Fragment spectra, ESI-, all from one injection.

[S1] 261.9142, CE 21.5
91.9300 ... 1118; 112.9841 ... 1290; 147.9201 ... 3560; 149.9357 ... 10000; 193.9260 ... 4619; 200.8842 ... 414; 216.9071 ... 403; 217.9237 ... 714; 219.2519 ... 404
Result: Likely inorganic or metal-containing ion. (p = 0.80). Retention time: 26.0 min.

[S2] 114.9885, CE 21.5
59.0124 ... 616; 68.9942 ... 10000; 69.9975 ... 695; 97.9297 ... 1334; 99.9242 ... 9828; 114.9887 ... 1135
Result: Likely inorganic or metal-containing ion. This scan alone may not settle the call. (p = 0.78) The spectrum may be mixed. Retention time: 26.1 min.

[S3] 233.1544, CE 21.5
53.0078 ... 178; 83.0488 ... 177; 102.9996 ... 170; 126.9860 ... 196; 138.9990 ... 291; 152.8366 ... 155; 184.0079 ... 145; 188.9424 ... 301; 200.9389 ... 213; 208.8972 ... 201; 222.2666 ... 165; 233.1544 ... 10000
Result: Likely inorganic or metal-containing ion. This scan alone may not settle the call. (p = 0.78). Retention time: 26.0 min.

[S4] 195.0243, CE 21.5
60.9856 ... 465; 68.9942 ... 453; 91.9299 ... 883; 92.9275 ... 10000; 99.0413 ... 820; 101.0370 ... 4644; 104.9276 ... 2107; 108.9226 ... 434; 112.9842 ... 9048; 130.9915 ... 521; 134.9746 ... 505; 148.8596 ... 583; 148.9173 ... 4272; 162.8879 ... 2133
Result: Likely inorganic or metal-containing ion. (p = 0.80) The spectrum may be mixed. Retention time: 25.9 min.

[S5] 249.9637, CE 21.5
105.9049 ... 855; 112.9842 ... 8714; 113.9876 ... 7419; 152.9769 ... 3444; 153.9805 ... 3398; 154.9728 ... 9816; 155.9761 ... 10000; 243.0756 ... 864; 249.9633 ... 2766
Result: Likely inorganic or metal-containing ion. (p = 0.80). Retention time: 26.0 min.

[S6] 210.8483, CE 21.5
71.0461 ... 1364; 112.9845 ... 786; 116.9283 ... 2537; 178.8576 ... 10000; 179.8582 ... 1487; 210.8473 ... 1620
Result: Likely inorganic or metal-containing ion. (p = 0.80) The spectrum may be mixed. Retention time: 26.1 min.

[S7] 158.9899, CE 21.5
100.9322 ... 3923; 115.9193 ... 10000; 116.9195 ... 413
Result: Likely inorganic or metal-containing ion. (p = 0.80) The spectrum may be mixed. Retention time: 26.1 min.

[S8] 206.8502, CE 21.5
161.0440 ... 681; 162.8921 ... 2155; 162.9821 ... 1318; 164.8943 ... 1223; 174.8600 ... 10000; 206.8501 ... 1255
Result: Likely inorganic or metal-containing ion. (p = 0.80) The spectrum may be mixed. Retention time: 26.1 min.

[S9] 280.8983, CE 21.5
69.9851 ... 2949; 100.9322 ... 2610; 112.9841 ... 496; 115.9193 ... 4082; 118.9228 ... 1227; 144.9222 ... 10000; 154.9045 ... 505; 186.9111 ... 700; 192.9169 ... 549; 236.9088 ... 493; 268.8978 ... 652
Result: Likely inorganic or metal-containing ion. (p = 0.80). Retention time: 26.0 min.

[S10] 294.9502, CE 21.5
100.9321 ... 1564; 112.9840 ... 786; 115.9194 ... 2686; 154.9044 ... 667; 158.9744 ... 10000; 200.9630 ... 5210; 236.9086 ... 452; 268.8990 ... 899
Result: Likely inorganic or metal-containing ion. (p = 0.80). Retention time: 26.0 min.

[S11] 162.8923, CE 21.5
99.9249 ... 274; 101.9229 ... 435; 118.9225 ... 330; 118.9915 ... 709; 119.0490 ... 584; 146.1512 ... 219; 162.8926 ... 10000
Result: Likely inorganic or metal-containing ion. This scan alone may not settle the call. (p = 0.78). Retention time: 26.0 min.

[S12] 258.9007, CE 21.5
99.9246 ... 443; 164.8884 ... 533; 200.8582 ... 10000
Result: Likely inorganic or metal-containing ion. This scan alone may not settle the call. (p = 0.78). Retention time: 26.0 min.

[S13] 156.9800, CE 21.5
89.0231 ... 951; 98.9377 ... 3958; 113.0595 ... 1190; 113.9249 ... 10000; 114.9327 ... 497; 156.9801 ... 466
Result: Likely inorganic or metal-containing ion. (p = 0.80). Retention time: 26.1 min.

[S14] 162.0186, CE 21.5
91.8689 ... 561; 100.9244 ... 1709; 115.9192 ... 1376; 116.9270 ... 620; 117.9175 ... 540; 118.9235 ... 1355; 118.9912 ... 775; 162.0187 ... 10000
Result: Likely inorganic or metal-containing ion. (p = 0.80). Retention time: 26.0 min.

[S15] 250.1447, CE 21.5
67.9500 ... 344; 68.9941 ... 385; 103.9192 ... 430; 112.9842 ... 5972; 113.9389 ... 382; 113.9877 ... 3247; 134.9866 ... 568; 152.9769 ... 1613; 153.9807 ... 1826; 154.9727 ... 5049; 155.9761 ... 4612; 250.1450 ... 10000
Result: Likely inorganic or metal-containing ion. (p = 0.80) The spectrum may be mixed. Retention time: 25.9 min.

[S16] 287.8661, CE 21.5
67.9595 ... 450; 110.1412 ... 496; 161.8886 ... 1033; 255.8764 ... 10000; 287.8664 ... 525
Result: Likely inorganic or metal-containing ion. This scan alone may not settle the call. (p = 0.78). Retention time: 26.0 min.

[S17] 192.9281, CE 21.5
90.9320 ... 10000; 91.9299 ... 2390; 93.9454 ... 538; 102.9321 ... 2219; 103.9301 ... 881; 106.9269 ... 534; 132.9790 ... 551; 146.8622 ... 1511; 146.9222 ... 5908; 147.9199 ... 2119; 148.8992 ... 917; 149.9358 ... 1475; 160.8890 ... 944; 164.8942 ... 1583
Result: Likely inorganic or metal-containing ion. (p = 0.80). Retention time: 26.0 min.

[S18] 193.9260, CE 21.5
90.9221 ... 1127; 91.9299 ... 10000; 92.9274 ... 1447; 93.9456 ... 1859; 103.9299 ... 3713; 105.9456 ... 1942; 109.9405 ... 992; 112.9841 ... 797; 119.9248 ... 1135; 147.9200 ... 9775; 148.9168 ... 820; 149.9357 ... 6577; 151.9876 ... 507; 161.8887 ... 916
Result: Likely inorganic or metal-containing ion. (p = 0.80). Retention time: 26.0 min.

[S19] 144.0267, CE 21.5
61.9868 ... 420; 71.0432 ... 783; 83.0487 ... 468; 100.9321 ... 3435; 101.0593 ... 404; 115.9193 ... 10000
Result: Likely inorganic or metal-containing ion. (p = 0.80). Retention time: 25.9 min.

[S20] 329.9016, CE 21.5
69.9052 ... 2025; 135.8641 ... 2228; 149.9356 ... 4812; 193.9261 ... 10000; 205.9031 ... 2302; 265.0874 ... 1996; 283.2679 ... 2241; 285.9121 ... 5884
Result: Likely inorganic or metal-containing ion. (p = 0.80). Retention time: 26.0 min.

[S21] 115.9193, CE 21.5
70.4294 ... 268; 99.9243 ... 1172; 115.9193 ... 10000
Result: Likely inorganic or metal-containing ion. This scan alone may not settle the call. (p = 0.78). Retention time: 26.0 min.

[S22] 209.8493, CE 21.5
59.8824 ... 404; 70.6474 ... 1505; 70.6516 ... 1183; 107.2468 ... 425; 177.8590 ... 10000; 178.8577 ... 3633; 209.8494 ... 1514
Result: Likely inorganic or metal-containing ion. (p = 0.80). Retention time: 26.1 min.

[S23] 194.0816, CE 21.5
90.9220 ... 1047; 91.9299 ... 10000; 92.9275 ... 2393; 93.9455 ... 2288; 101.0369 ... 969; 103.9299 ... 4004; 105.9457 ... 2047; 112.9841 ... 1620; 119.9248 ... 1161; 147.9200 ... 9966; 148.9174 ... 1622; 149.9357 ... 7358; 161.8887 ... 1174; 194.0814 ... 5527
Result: Likely inorganic or metal-containing ion. (p = 0.80) The spectrum may be mixed. Retention time: 26.0 min.

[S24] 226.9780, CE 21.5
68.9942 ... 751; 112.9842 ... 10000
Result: Likely inorganic or metal-containing ion. This scan alone may not settle the call. (p = 0.78). Retention time: 26.0 min.

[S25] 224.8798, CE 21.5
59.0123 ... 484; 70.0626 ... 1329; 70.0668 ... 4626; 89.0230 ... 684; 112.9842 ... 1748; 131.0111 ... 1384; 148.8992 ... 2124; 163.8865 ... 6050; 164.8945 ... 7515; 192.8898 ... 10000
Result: Likely inorganic or metal-containing ion. (p = 0.80). Retention time: 26.0 min.

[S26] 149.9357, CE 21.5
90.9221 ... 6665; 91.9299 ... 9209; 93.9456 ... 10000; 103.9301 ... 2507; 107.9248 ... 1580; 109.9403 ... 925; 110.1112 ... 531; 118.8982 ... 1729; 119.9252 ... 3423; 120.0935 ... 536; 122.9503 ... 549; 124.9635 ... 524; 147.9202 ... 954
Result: Likely inorganic or metal-containing ion. (p = 0.80). Retention time: 26.0 min.

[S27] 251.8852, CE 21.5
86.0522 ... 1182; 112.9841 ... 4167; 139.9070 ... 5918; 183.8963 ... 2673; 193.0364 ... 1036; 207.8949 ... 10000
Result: Likely inorganic or metal-containing ion. (p = 0.80). Retention time: 25.9 min.

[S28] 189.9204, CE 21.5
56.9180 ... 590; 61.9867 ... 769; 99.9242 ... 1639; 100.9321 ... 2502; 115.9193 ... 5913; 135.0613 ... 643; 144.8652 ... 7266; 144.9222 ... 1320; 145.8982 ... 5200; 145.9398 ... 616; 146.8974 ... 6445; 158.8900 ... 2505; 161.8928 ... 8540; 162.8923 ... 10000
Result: Likely inorganic or metal-containing ion. (p = 0.80). Retention time: 25.9 min.

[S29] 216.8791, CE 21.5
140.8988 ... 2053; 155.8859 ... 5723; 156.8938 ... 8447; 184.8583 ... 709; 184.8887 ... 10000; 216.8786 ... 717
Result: Likely inorganic or metal-containing ion. (p = 0.80). Retention time: 26.0 min.

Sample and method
Sample origin: Solanum lycopersicum
MS platform: Thermo Q Exactive Plus Orbitrap
Strain: Moneymaker
Extract: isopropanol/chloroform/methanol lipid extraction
Material: roots
Method: C30 reversed phase, negative mode
Treatment: hypoxia (48 h waterlogging)
Sample: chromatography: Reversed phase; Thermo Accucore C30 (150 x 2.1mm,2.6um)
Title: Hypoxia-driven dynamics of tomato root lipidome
